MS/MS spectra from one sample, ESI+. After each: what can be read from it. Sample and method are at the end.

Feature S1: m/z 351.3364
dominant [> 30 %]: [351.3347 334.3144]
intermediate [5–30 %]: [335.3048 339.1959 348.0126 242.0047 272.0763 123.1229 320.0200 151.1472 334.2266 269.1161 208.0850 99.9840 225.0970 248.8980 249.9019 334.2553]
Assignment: Tentative composition C22H43N2O+. A better scan would help confirm this. Observed at 328 s.

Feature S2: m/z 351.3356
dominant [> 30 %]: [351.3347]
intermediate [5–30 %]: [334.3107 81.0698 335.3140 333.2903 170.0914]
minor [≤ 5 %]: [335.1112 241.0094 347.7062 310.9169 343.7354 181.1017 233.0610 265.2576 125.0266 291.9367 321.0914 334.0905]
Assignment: Ion C22H43N2O+, likely [M+H]+ of C22H42N2O; structure open. Observed at 330 s.

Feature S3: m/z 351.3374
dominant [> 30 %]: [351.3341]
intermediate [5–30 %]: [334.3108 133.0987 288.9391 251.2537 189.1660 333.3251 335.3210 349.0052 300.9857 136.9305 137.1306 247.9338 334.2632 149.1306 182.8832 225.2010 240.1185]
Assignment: Tentative composition C22H43N2O+. Observed at 331 s.

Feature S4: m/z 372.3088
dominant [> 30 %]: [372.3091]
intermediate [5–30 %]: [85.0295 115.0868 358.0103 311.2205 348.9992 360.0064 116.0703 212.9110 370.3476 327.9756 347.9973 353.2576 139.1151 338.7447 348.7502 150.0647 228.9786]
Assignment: Ion formula C21H42NO4+; adduct and structure open. A better scan would help confirm this. Observed at 332 s.

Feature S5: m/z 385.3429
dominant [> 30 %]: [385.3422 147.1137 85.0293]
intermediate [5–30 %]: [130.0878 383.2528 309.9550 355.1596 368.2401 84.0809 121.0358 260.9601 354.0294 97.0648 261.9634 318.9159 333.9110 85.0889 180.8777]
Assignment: Small ions: 130.0878 C6H12NO2+, 85.0293 C4H5O2+, 84.0809 C5H10N+. Formula candidates: C22H45N2O3+ (38% of fragment height). Observed at 333 s.

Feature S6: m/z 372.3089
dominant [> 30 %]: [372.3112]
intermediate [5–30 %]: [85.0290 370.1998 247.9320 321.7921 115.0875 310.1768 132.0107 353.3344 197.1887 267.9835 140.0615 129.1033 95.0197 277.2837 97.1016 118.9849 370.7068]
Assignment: Ion formula C21H42NO4+; adduct and structure open. A better scan would help confirm this. Observed at 333 s.

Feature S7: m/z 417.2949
dominant [> 30 %]: [312.2520 [C18H34NO3+] 106.0520 145.0587 [C5H9N2O3+] 399.2811 [C21H39N2O5+ (loss of H2O)] 133.0654 [C9H9O+] 163.0714 [C5H11N2O4+] 313.2577 284.2598 [C17H34NO2+]]
intermediate [5–30 %]: [400.2880 417.2951 [C21H41N2O6+ (precursor)] 85.1000 [C6H13+] 237.2147 266.2364 93.0711 [C7H9+] 203.1142 261.1146 415.1219 279.2312 [C18H31O2+]]
Assignment: Tentative composition C21H41N2O6+. (p = 0.53). Observed at 333 s.

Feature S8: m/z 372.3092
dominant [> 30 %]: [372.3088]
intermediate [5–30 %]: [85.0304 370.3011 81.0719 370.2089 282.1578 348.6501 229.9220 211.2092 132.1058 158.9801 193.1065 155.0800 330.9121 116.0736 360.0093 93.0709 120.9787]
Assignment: Ion formula C21H42NO4+; adduct and structure open. A better scan would help confirm this. Much of the strong signal is not assigned to this ion. Observed at 334 s.

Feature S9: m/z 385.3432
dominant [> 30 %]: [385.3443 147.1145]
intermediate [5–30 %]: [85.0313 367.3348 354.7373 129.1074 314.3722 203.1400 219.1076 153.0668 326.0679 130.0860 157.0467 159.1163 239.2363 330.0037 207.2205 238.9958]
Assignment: Tentative composition C27H45O+. A better scan would help confirm this. Observed at 334 s.

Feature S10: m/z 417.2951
dominant [> 30 %]: [399.2841 [C21H39N2O5+ (loss of H2O)] 312.2520 [C18H34NO3+] 145.0608 [C5H9N2O3+] 106.0503 [C3H8NO3+] 163.0709 [C5H11N2O4+]]
intermediate [5–30 %]: [284.2576 [C17H34NO2+] 133.0649 [C9H9O+] 219.2136 313.2466 [C17H33N2O3+] 381.2759 [C21H37N2O4+ (loss of 2 H2O)] 266.2468 [C17H32NO+] 121.1021 [C9H13+] 415.1976 117.9918 367.0493 414.3640 81.0749 107.0528]
Assignment: Tentative composition C21H41N2O6+. (p = 0.57). Observed at 334 s.

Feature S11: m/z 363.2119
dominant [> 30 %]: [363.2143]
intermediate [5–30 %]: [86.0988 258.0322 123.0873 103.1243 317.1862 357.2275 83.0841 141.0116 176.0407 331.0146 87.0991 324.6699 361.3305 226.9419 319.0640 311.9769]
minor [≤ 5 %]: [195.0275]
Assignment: Small ions: 103.1243 C5H15N2+, 83.0841 C6H11+. Observed at 335 s.

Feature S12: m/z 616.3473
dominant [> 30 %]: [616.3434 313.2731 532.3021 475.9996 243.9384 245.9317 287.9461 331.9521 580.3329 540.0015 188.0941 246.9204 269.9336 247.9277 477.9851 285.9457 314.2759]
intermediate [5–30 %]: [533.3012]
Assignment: Tentative composition C27H55NO12P+. A better scan would help confirm this. Much of the strong signal is not assigned to this ion. Observed at 338 s.

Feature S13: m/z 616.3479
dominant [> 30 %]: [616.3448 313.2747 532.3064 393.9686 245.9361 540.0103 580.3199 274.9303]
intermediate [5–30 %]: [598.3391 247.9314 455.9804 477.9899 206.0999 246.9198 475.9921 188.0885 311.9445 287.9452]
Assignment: Ion C27H55NO12P+, likely [M+H]+ of C27H54NO12P; structure open. Much of the strong signal is not assigned to this ion. Observed at 339 s.

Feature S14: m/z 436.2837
dominant [> 30 %]: [299.2581 [C18H35O3+] 436.2811 [C21H43NO6P+ (precursor)] 418.3767]
intermediate [5–30 %]: [264.2640 419.3730 128.0331 [C5H6NO3+] 299.2216 422.2705 98.9851 [H4O4P+] 137.1300 282.2764 [C18H36NO+] 321.1456 [C14H26O6P+] 352.2468 111.1416 222.1616 418.2751 [C21H41NO5P+ (loss of H2O)] 115.0791 221.2148]
Assignment: Tentative composition C21H43NO6P+. A better scan would help confirm this. (p = 0.73). Observed at 339 s.

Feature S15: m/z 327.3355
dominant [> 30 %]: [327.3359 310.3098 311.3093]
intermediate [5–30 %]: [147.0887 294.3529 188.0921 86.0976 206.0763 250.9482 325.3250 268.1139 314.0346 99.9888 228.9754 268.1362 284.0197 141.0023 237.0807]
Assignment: Ion formula C20H43N2O+; adduct and structure open. A better scan would help confirm this. Observed at 339 s.

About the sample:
Source: Homo sapiens
Instrument: impact
Sample metadata: time: day 6; clinical group: healthy; extract: ethanol-water (9:1); material: feces; method: C18 reverse phase, ESI positive, Maxis Impact HD
Project: Malawi Legume Study
Keywords: Stool, metabolomics
